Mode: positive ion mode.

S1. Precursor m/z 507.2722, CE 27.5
55.0551:15 [C4H7+],
67.0551:51 [C5H7+],
69.0707:15 [C5H9+],
79.0550:26 [C6H7+],
81.0706:51 [C6H9+],
91.0548:14 [C7H7+],
93.0705:26 [C7H9+],
95.0860:39 [C7H11+],
98.9847:81 [H4O4P+],
107.0860:14 [C8H11+],
109.1016:16 [C8H13+],
173.0211:21 [C3H10O6P+],
184.0741:13 [C9H12O4+•],
335.2581:100 [C21H35O3+]
-> Probably LPG 18:3, C24H43O9P, as [M+H]+. (p = 0.88).

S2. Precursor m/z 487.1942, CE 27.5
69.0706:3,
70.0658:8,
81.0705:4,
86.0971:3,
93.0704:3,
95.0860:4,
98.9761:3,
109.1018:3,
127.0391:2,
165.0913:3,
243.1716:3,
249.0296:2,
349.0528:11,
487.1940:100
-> Small ions: 165.0913 C10H13O2+, 127.0391 C6H7O3+, 109.1018 C8H13+, 95.0860 C7H11+, 93.0704 C7H9+.

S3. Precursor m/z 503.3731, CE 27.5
55.0552:22 [C4H7+],
67.0551:69 [C5H7+],
69.0707:15 [C5H9+],
79.0550:39 [C6H7+],
81.0706:100 [C6H9+],
91.0549:24 [C7H7+],
93.0705:32 [C7H9+],
95.0861:22 [C7H11+],
105.0704:15 [C8H9+],
107.0860:17 [C8H11+],
121.1015:14 [C9H13+],
123.1171:13 [C9H15+],
133.1013:14 [C10H13+],
503.3733:66 [precursor]
-> Tentative composition C31H51O5+. (p = 0.77).

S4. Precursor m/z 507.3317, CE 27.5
67.0551:5 [C5H7+],
95.0861:4 [C7H11+],
109.1016:7 [C8H13+],
121.0651:8 [C8H9O+],
137.0962:14 [C9H13O+],
165.0912:100 [C10H13O2+],
192.0782:5,
205.1227:4 [C13H17O2+]
-> Tentative composition C29H47O7+. Class: Prenol lipids. (p = 0.87).

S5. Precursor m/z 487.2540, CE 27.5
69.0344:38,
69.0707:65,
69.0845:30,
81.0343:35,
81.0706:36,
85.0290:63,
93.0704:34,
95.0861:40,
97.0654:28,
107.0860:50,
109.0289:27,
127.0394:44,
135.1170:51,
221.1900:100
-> Small ions: 135.1170 C10H15+, 127.0394 C6H7O3+, 109.0289 C6H5O2+, 107.0860 C8H11+, 97.0654 C6H9O+, 95.0861 C7H11+, 93.0704 C7H9+, 85.0290 C4H5O2+.

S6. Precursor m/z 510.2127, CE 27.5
91.0548:22 [C7H7+ benzyl/tropylium],
93.0704:13 [C7H9+],
117.0338:20 [C8H5O+],
119.0495:13 [C8H7O+],
121.0651:64 [C8H9O+ (*CCc1ccc(O)cc1)],
137.0598:20 [C8H9O2+],
145.0285:51 [C9H5O2+],
157.0650:14 [C11H9O+],
177.0547:100 [C10H9O3+ feruloyl acylium],
189.0910:48 [C12H13O2+],
201.0547:42 [C12H9O3+],
207.1017:41 [C12H15O3+],
312.1230:24 [C18H18NO4+ (*Oc1ccc(C=CC(=O)NCCc2ccc(O)cc2)cc1OC)],
462.1910:12 [C27H28NO6+ loss of CH4O2]
-> [M+H]+ of C28H31NO8, probably Erythro-canabisine H, COc1cc(C(O)C(CO)Oc2ccc(C=CC(=O)NCCc3ccc(O)cc3)cc2OC)ccc1O. (p = 0.72).
Ranked candidates for C28H31NO8 [M+H]+: Erythro-canabisine H, COc1cc(C(O)C(CO)Oc2ccc(C=CC(=O)NCCc3ccc(O)cc3)cc2OC)ccc1O, p=72%; none of these, p=28%

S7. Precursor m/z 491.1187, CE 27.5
69.0344:8 [C4H5O+],
81.0341:7 [C5H5O+],
85.0290:8 [C4H5O2+],
97.0290:20 [C5H5O2+],
137.0599:5 [C8H9O2+],
145.0496:7 [C6H9O4+],
153.0182:6 [C7H5O4+],
162.0553:4,
287.0549:100 [C15H11O6+],
288.0579:5
-> Likely kaempferol-O-acetylhexoside, CC(=O)OCC1OC(Oc2c(-c3ccc(O)cc3)oc3cc(O)cc(O)c3c2=O)C(O)C(O)C1O or a close isomer (C23H22O12, [M+H]+). Class: Flavonoids. (p = 0.86).
Ranked candidates for C23H22O12 [M+H]+: kaempferol-O-acetylhexoside, CC(=O)OCC1OC(Oc2c(-c3ccc(O)cc3)oc3cc(O)cc(O)c3c2=O)C(O)C(O)C1O, p=20%; none of these, p=80%

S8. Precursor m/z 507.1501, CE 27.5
284.0680:29 [C16H12O5+•],
301.0707:5 [C16H13O6+],
311.0547:5 [C17H11O6+],
312.0627:12 [C17H12O6+•],
329.0656:14 [C17H13O7+],
330.0732:12 [C17H14O7+•],
345.0969:100 [C18H17O7+],
346.1003:6,
507.1495:45 [precursor]
-> Tentatively COc1cc(OC)c2c(=O)c(OC)c(-c3ccc(O)c(OC4OC(CO)C(O)C(O)C4O)c3)oc2c1 or a related isomer (C24H26O12, [M+H]+). Class: Flavonoids. (p = 0.50).

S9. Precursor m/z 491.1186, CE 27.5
69.0343:72 [C4H5O+],
71.0500:6 [C4H7O+],
83.0498:16 [C5H7O+],
85.0290:6 [C4H5O2+],
86.0972:7,
111.0447:14 [C6H7O2+],
123.0443:5 [C7H7O2+],
129.0548:30 [C6H9O3+],
153.0184:6 [C7H5O4+],
189.0760:9 [C8H13O5+],
229.0497:6 [C13H9O4+],
287.0542:14,
303.0500:100 [C15H11O7+],
304.0526:5
-> Tentatively CC(=O)OC1C(C)OC(Oc2c(-c3ccc(O)c(O)c3)oc3cc(O)cc(O)c3c2=O)C(O)C1O or a related isomer (C23H22O12, [M+H]+). (p = 0.52).
Ranked candidates for C23H22O12 [M+H]+: CC(=O)OC1C(C)OC(Oc2c(-c3ccc(O)c(O)c3)oc3cc(O)cc(O)c3c2=O)C(O)C1O, p=35%; none of these, p=65%

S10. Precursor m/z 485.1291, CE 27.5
81.0343:7 [C5H5O+],
97.0291:6 [C5H5O2+],
109.0290:4 [C6H5O2+],
127.0393:8 [C6H7O3+],
143.0340:7 [C6H7O4+],
153.0184:100 [C7H5O4+],
171.0290:10 [C7H7O5+],
297.0605:8 [C13H13O8+]
-> Tentatively COc1cc(O)cc(OC)c1OC1OC(COC(=O)c2cc(O)c(O)c(O)c2)C(O)C(O)C1O or a related isomer (C21H24O13, [M+H]+). Class: Organooxygen compounds. (p = 0.53).

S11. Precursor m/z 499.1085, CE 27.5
81.0342:7 [C5H5O+],
85.0291:4 [C4H5O2+],
97.0289:6 [C5H5O2+],
109.0288:5 [C6H5O2+],
127.0392:7 [C6H7O3+],
143.0340:6 [C6H7O4+],
153.0184:100 [C7H5O4+],
171.0289:10 [C7H7O5+],
297.0610:7 [C13H13O8+]
-> Tentatively COC(=O)c1cc(O)c(O)c(OC2OC(COC(=O)c3cc(O)c(O)c(O)c3)C(O)C(O)C2O)c1 or a related isomer (C21H22O14, [M+H]+). (p = 0.52).

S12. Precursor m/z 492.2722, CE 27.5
67.0551:26 [C5H7+],
71.0863:27 [C5H11+],
79.0549:25 [C6H7+],
81.0706:28 [C6H9+],
91.0549:19 [C7H7+],
93.0705:31 [C7H9+],
95.0861:20 [C7H11+],
99.0810:16 [C6H11O+],
107.0860:15 [C8H11+],
121.1015:13 [C9H13+],
135.1169:15 [C10H15+],
179.1432:46 [C12H19O+],
277.2164:32 [C18H29O2+],
351.2530:100 [C21H35O4+]
-> Tentative composition C23H43NO8P+. Class: Glycerophospholipids. (p = 0.78).

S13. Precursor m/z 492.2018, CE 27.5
91.0549:21 [C7H7+],
93.0706:22 [C7H9+],
121.0651:77 [C8H9O+],
137.0598:79 [C8H9O2+],
201.0548:53 [C12H9O3+],
262.0628:22 [C17H10O3+•],
265.0858:22 [C17H13O3+],
290.0573:25 [C18H10O4+•],
305.0809:42 [C19H13O4+],
307.0959:26 [C19H15O4+],
325.1071:100 [C19H17O5+],
337.1072:69 [C20H17O5+],
462.1910:50 [C27H28NO6+ loss of CH2O],
492.2024:25 [precursor]
-> Tentatively COc1cc(C2Oc3c(OC)cc(C=CC(=O)NCCc4ccc(O)cc4)cc3C2CO)ccc1O (C28H29NO7, [M+H]+). Class: 2-arylbenzofuran flavonoids. (p = 0.52).
Ranked candidates for C28H29NO7 [M+H]+: COc1cc(C2Oc3c(OC)cc(C=CC(=O)NCCc4ccc(O)cc4)cc3C2CO)ccc1O, p=52%; none of these, p=48%

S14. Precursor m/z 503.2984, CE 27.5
67.0552:3 [C5H7+],
79.0549:1 [C6H7+],
81.0705:2 [C6H9+],
91.0546:1 [C7H7+],
93.0705:1 [C7H9+],
95.0861:1 [C7H11+],
105.0706:1 [C8H9+],
107.0859:1 [C8H11+],
109.1016:1 [C8H13+],
235.1304:4 [C12H20NaO3+],
269.1764:1,
275.2006:1 [C18H27O2+],
291.1566:4 [C15H24NaO4+],
503.2980:100 [precursor]
-> Likely formula C27H44O7 ([M+Na]+, ion C27H44NaO7+). (p = 0.86).

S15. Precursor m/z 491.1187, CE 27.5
69.0344:8 [C4H5O+],
81.0341:7 [C5H5O+],
85.0290:8 [C4H5O2+],
97.0290:20 [C5H5O2+],
137.0599:5 [C8H9O2+],
145.0496:7 [C6H9O4+],
153.0182:6 [C7H5O4+],
162.0553:4,
287.0549:100 [C15H11O6+],
288.0579:5
-> Likely kaempferol-O-acetylhexoside, CC(=O)OCC1OC(Oc2c(-c3ccc(O)cc3)oc3cc(O)cc(O)c3c2=O)C(O)C(O)C1O or a close isomer (C23H22O12, [M+H]+). Class: Flavonoids. (p = 0.86).
Ranked candidates for C23H22O12 [M+H]+: kaempferol-O-acetylhexoside, CC(=O)OCC1OC(Oc2c(-c3ccc(O)cc3)oc3cc(O)cc(O)c3c2=O)C(O)C(O)C1O, p=20%; none of these, p=80%

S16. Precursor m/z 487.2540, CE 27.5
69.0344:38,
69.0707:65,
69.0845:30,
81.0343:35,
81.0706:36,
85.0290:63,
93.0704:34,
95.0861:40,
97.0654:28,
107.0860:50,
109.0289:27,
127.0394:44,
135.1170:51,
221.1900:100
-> Small ions: 135.1170 C10H15+, 127.0394 C6H7O3+, 109.0289 C6H5O2+, 107.0860 C8H11+, 97.0654 C6H9O+, 95.0861 C7H11+, 93.0704 C7H9+, 85.0290 C4H5O2+.

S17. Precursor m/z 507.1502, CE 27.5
241.0497:6 [C14H9O4+],
269.0445:8 [C15H9O5+],
284.0680:34 [C16H12O5+•],
287.0551:5 [C15H11O6+],
301.0706:4 [C16H13O6+],
311.0550:5 [C17H11O6+],
312.0628:11 [C17H12O6+•],
313.0701:5,
315.0499:12 [C16H11O7+],
329.0656:14 [C17H13O7+],
330.0732:20 [C17H14O7+•],
345.0969:100 [C18H17O7+],
346.1001:6,
507.1497:56 [precursor]
-> Tentatively COc1cc(OC)c2c(=O)c(OC)c(-c3ccc(O)c(OC4OC(CO)C(O)C(O)C4O)c3)oc2c1 or a related isomer (C24H26O12, [M+H]+). Class: Flavonoids. (p = 0.50).

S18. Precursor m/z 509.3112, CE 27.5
67.0551:9 [C5H7+],
79.0550:8 [C6H7+],
81.0342:100 [C5H5O+],
81.0705:8 [C6H9+],
95.0497:9 [C6H7O+],
95.0861:8 [C7H11+],
111.0080:22 [C5H3O3+],
127.0391:10 [C6H7O3+],
155.0338:8 [C7H7O4+],
205.0862:9 [C12H13O3+],
207.0653:14 [C11H11O4+],
223.0964:23 [C12H15O4+],
473.2895:28 [C28H41O6+ loss of 2 H2O],
491.2996:8 [C28H43O7+ loss of H2O]
-> Tentative composition C28H45O8+. (p = 0.82).

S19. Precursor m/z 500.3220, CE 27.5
81.0705:20 [C6H9+],
95.0862:44 [C7H11+],
105.0705:21 [C8H9+],
107.0860:38 [C8H11+],
109.1018:26 [C8H13+],
119.0858:25 [C9H11+],
121.1016:25 [C9H13+],
133.1013:19 [C10H13+],
135.1168:28 [C10H15+],
161.1331:22 [C12H17+],
203.1794:21 [C15H23+],
257.2262:32 [C19H29+],
285.2198:26,
303.2319:100 [C20H31O2+]
-> Likely formula C26H42O8 ([M+NH4]+, ion C26H46NO8+). (p = 0.88).

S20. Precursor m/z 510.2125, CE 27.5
91.0549:19 [C7H7+ benzyl/tropylium],
93.0705:10 [C7H9+],
117.0339:20 [C8H5O+],
119.0496:12 [C8H7O+],
121.0651:63 [C8H9O+ (*CCc1ccc(O)cc1)],
137.0599:15 [C8H9O2+],
145.0285:57 [C9H5O2+],
147.0441:12 [C9H7O2+ coumaroyl acylium],
177.0548:100 [C10H9O3+ feruloyl acylium],
192.0657:11 [C10H10NO3+],
201.0548:41 [C12H9O3+],
312.1231:24 [C18H18NO4+ (*Oc1ccc(C=CC(=O)NCCc2ccc(O)cc2)cc1OC)],
355.1181:11 [C20H19O6+],
462.1914:13 [C27H28NO6+ loss of CH4O2]
-> [M+H]+ of C28H31NO8, probably Erythro-canabisine H, COc1cc(C(O)C(CO)Oc2ccc(C=CC(=O)NCCc3ccc(O)cc3)cc2OC)ccc1O. Class: Lignan glycosides. (p = 0.74).
Ranked candidates for C28H31NO8 [M+H]+: Erythro-canabisine H, COc1cc(C(O)C(CO)Oc2ccc(C=CC(=O)NCCc3ccc(O)cc3)cc2OC)ccc1O, p=74%; none of these, p=26%

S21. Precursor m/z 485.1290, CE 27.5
79.0185:5 [C5H3O+],
81.0342:9 [C5H5O+],
97.0289:7 [C5H5O2+],
109.0288:7 [C6H5O2+],
127.0393:6 [C6H7O3+],
143.0340:6 [C6H7O4+],
153.0184:100 [C7H5O4+],
171.0289:12 [C7H7O5+],
297.0608:9 [C13H13O8+],
315.0707:4 [C13H15O9+]
-> Tentatively COc1cc(O)cc(OC)c1OC1OC(COC(=O)c2cc(O)c(O)c(O)c2)C(O)C(O)C1O or a related isomer (C21H24O13, [M+H]+). (p = 0.53).

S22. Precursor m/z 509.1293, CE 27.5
121.0651:5 [C8H9O+],
153.0184:4 [C7H5O4+],
261.0396:4 [C13H9O6+],
317.0291:9 [C15H9O8+],
331.0446:5 [C16H11O8+],
332.0526:41 [C16H12O8+•],
347.0762:100 [C17H15O8+],
348.0794:5
-> Tentatively COc1cc(-c2oc3c(OC)c(OC4OC(CO)C(O)C(O)C4O)cc(O)c3c(=O)c2O)ccc1O or a related isomer (C23H24O13, [M+H]+). Class: Flavonoids. (p = 0.51).

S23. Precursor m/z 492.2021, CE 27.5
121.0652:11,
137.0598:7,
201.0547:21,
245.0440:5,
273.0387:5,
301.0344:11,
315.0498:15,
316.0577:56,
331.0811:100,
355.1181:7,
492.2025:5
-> Formula candidates: C28H30NO7+, score 0.90. The first would be C28H29NO7 as [M+H]+. Under C28H30NO7+: assigned ions: 355.1181 C20H19O6+, 331.0811 C17H15O7+, 315.0498 C16H11O7+, 301.0344 C15H9O7+, 245.0440 C13H9O5+, 201.0547 C12H9O3+, 137.0598 C8H9O2+, 121.0652 C8H9O+.

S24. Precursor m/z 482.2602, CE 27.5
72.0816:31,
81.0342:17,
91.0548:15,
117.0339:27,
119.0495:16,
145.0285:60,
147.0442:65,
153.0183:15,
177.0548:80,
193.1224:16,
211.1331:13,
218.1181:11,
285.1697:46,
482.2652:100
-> Small ions: 91.0548 C7H7+. Possible markers: 91.0548 (benzyl or tropylium).

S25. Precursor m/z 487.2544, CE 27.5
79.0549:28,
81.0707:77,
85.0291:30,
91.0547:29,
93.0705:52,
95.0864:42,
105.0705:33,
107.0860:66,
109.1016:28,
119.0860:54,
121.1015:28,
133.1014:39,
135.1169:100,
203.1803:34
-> Small ions: 135.1169 C10H15+, 133.1014 C10H13+, 121.1015 C9H13+, 119.0860 C9H11+, 109.1016 C8H13+, 107.0860 C8H11+, 91.0547 C7H7+. Possible markers: 91.0547 (benzyl or tropylium).

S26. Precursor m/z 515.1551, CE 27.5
89.0392:7 [C7H5+],
109.0288:4 [C6H5O2+],
117.0339:20 [C8H5O+],
145.0286:50 [C9H5O2+],
149.0599:8 [C9H9O2+],
177.0548:100 [C10H9O3+],
303.0867:7 [C16H15O6+]
-> Likely formula C26H26O11 ([M+H]+, ion C26H27O11+). Class: Cinnamic acids and derivatives. (p = 0.70).
Ranked candidates for C26H28O12 [M+H-H2O]+: COc1cc(C=CC(=O)OC2C(O)C(O)C(O)C(OC(=O)C=Cc3ccc(O)c(OC)c3)C2O)ccc1O, p=9%; COc1cc(C=CC(=O)OC2C(O)C(O)C(OC(=O)C=Cc3ccc(O)c(OC)c3)C(O)C2O)ccc1O, p=6%; none of these, p=85%

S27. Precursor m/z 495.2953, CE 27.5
67.0551:41 [C5H7+],
79.0549:44 [C6H7+],
81.0342:97 [C5H5O+],
81.0706:47 [C6H9+],
83.0862:35 [C6H11+],
85.0291:50 [C4H5O2+],
91.0548:54 [C7H7+],
93.0705:28 [C7H9+],
95.0497:43 [C6H7O+],
105.0703:37 [C8H9+],
119.0858:31 [C9H11+],
193.1224:93 [C12H17O2+],
211.1329:100 [C12H19O3+],
495.2953:60 [precursor]
-> Tentative composition C27H43O8+. (p = 0.83).

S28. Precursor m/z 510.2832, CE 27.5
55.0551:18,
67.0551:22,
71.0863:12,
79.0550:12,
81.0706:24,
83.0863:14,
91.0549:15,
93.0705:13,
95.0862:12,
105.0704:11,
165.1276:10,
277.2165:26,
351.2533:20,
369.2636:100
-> Neutral losses: C2H8NO4P to 369.2636. Small ions: 165.1276 C11H17O+, 105.0704 C8H9+, 95.0862 C7H11+, 93.0705 C7H9+. Formula candidates: C23H45NO9P+, score 0.35. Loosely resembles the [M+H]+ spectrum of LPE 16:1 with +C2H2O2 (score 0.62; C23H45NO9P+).

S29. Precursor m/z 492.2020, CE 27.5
93.0705:18 [C7H9+],
121.0651:62 [C8H9O+],
137.0598:57 [C8H9O2+],
201.0548:54 [C12H9O3+],
234.0673:18 [C16H10O2+•],
277.0856:18 [C18H13O3+],
293.0812:19 [C18H13O4+],
305.0811:30 [C19H13O4+],
307.0959:29 [C19H15O4+],
316.0576:24 [C16H12O7+•],
325.1071:100 [C19H17O5+],
331.0812:35 [C17H15O7+],
337.1071:58 [C20H17O5+],
462.1912:40 [C27H28NO6+ loss of CH2O]
-> Tentatively COc1cc(C2Oc3c(OC)cc(C=CC(=O)NCCc4ccc(O)cc4)cc3C2CO)ccc1O (C28H29NO7, [M+H]+). Class: 2-arylbenzofuran flavonoids. (p = 0.52).
Ranked candidates for C28H29NO7 [M+H]+: COc1cc(C2Oc3c(OC)cc(C=CC(=O)NCCc4ccc(O)cc4)cc3C2CO)ccc1O, p=52%; none of these, p=48%

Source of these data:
Organism listed for the study: Persicaria chinensis
Mass spectrometer: Q Exactive
Dataset: Reference metabolome of Persicaria chinensis, several tissues, redundant spectra removed
